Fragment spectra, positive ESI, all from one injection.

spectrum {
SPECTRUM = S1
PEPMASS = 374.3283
67.0557;6 69.0717;8
121.1012;8 [C9H13+] 123.1157;6
135.1172;11 [C10H15+] 149.1339;7
205.1907;6 247.2433;31 [C18H31+]
265.2506;88 283.2677;16
339.2894;100 [C21H39O3+ (loss of H2O + NH3)] 357.1160;5
357.3009;92 [C21H41O4+ (loss of NH3)] 374.3259;38 [C21H44NO4+ (precursor)]
}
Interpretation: Probably MG 18:1, C21H40O4, as [M+NH4]+. It comes off at 3.0 min.

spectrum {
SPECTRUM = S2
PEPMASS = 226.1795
55.0578;14 67.0581;17
79.0544;13 [C6H7+] 81.0715;14
91.0543;13 [C7H7+] 95.0863;17 [C7H11+]
107.0862;12 [C8H11+] 131.0865;26 [C10H11+ (loss of C3H13NO2)]
149.1389;23 163.1479;20 [C12H19+ (loss of CH5NO2)]
173.1333;60 [C13H17+ (loss of 2 H2O + NH3)] 208.1648;18
209.1499;19 226.1819;100 [C13H24NO2+ (precursor)]
}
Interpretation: Composition C13H24NO2+; not identified further. This scan alone may not settle the call. It comes off at 3.1 min.

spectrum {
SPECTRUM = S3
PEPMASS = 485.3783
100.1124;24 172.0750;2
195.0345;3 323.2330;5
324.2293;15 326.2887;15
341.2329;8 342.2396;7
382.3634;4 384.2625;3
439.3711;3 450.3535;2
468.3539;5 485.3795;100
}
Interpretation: Precursor loses NH3 to 468.3539. By mass alone: 100.1124 C6H14N+. No formula scored well. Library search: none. It comes off at 3.4 min.

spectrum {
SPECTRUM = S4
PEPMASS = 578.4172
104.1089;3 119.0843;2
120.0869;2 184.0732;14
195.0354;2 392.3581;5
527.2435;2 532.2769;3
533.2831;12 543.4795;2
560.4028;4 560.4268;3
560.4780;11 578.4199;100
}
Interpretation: Tentatively the lipid PC O-22:1 (C30H60NO7P, [M+H]+). It comes off at 3.6 min.

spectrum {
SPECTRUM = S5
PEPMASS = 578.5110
161.1316;3 279.2242;3
307.2643;8 [C20H35O2+] 527.2246;5
543.4493;3 543.4804;38 [C36H63O3+ (loss of H2O + NH3)]
561.4846;100 [C36H65O4+ (loss of NH3)] 578.5048;46
}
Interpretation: C36H68NO4+; most likely C36H64O4 as [M+NH4]+. No structure assigned. Class: Fatty Acyls. It comes off at 4.2 min.
Chance of each structure for C36H64O4 [M+NH4]+: CCCCCCC1C=CC(CCCCCCCC(=O)O)C(C=CCCCCCCCC(=O)O)C1CCCCCC: 0.30 | CCCCCC=CCC1C(CCCCCC)C=CC(CCCCCCCC(=O)O)C1CCCCCCCC(=O)O: 0.13 | CCCCCC1C=CC(CCCCCCCCC(=O)O)C(C=CCCCCCCCCC(=O)O)C1CCCCC: 0.09 | none of these: 0.48

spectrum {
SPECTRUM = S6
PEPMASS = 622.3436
223.0535;2 279.1166;2
381.0598;3 437.1273;20 [C21H27O6P2+]
493.1888;34 [C25H35O6P2+] 509.1742;3
509.1936;2 510.1815;11
549.2485;23 566.2593;16
587.3375;4 605.3169;100 [C33H51O6P2+ (loss of NH3)]
605.4239;10
}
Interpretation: Tentatively Bis (2,4-di-tert-butylphenyl) pentaerythritol diphosphite, CC(C)(C)c1ccc(OP2OCC3(CO2)COP(Oc2ccc(C(C)(C)C)cc2C(C)(C)C)OC3)c(C(C)(C)C)c1 (C33H50O6P2, [M+NH4]+). It comes off at 5.2 min.
Chance of each structure for C33H50O6P2 [M+NH4]+: Bis (2,4-di-tert-butylphenyl) pentaerythritol diphosphite, CC(C)(C)c1ccc(OP2OCC3(CO2)COP(Oc2ccc(C(C)(C)C)cc2C(C)(C)C)OC3)c(C(C)(C)C)c1: 0.69 | none of these: 0.31

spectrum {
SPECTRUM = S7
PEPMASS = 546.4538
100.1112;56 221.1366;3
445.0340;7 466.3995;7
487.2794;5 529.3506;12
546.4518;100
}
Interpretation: By mass alone: 100.1112 C6H14N+. Formula candidates: C31H64NO4S+, score 0.09. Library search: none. It comes off at 5.6 min.

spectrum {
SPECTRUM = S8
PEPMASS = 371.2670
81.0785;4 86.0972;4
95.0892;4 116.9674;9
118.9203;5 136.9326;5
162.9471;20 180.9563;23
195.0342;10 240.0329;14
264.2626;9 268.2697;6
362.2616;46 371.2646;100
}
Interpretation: By mass alone: 86.0972 C5H12N+. No formula scored well. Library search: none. It comes off at 5.9 min.

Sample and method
Source: Homo sapiens
Sample metadata: treatment: before aromatase inhibitor therapy; clinical group: stopped therapy within 6 months due to arthralgia; method: positive mode; time: baseline; material: serum
Dataset: Metabolomics Workbench ST000695 - GNPS - Pilot metabolomics study of aromatase inhibitor associated arthralgias
